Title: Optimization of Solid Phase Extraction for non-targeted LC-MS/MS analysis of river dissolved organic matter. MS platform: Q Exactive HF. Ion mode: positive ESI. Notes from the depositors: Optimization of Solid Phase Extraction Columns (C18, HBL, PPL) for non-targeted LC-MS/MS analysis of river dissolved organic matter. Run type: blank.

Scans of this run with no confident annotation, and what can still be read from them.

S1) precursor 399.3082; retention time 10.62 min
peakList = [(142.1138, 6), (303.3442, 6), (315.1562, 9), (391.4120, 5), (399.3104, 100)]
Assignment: Ion formula C21H44NaO5+; adduct and structure open. Another ion of the same compound would help confirm this.

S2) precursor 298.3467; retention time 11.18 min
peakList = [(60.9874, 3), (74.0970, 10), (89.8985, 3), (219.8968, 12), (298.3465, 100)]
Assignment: Ion formula C20H44N+; adduct and structure open.

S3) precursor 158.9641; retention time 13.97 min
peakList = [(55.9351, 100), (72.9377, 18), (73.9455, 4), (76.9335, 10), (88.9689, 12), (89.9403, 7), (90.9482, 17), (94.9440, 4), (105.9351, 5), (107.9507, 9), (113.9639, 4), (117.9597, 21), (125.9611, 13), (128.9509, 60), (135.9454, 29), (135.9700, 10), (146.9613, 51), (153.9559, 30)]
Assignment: Likely inorganic or metal-containing ion.
